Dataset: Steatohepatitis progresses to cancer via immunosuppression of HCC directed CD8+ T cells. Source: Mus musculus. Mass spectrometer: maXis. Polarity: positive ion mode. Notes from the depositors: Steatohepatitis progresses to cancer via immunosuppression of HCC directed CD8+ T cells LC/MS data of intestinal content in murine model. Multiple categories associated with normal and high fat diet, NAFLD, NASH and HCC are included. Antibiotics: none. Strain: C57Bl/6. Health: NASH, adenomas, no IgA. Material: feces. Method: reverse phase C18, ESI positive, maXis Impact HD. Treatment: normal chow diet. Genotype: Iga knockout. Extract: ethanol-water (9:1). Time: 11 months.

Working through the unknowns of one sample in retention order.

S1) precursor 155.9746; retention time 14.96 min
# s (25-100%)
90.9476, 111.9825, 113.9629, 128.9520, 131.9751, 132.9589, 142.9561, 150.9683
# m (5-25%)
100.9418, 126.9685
Reads as inorganic or metal-containing ion. Estimated probability 0.80.

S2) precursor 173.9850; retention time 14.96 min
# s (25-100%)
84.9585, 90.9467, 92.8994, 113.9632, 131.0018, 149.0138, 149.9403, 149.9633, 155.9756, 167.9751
Reads as inorganic or metal-containing ion. Estimated probability 0.65.

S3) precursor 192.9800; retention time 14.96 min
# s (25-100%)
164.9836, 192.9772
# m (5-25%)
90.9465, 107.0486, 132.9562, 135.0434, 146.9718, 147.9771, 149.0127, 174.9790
Reads as inorganic or metal-containing ion. Estimated probability 0.65.

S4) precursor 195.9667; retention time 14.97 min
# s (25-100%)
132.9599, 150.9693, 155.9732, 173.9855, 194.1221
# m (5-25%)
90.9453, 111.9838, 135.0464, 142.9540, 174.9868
Reads as inorganic or metal-containing ion. Estimated probability 0.65.

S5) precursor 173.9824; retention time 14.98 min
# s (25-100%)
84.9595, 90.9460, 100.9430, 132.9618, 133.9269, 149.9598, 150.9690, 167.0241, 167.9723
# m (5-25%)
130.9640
Reads as inorganic or metal-containing ion. Estimated probability 0.65.

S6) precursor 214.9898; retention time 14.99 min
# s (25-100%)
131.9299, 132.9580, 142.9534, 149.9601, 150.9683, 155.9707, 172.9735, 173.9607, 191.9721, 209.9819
Reads as inorganic or metal-containing ion. Estimated probability 0.80.

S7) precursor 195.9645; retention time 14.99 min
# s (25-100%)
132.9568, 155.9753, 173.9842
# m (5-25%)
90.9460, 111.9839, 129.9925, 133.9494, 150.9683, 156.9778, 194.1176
Reads as inorganic or metal-containing ion. Estimated probability 0.80.

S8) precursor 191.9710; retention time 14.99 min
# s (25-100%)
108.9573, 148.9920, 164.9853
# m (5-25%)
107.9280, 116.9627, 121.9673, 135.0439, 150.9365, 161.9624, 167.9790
Reads as inorganic or metal-containing ion. Estimated probability 0.65.

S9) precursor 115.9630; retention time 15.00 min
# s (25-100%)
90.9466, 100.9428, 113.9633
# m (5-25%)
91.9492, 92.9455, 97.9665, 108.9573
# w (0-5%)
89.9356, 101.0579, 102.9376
Reads as inorganic or metal-containing ion. Estimated probability 0.80.

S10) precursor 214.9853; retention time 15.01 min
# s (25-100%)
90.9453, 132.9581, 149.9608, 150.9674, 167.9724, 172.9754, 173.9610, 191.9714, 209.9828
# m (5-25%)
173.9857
Reads as inorganic or metal-containing ion. Estimated probability 0.80.
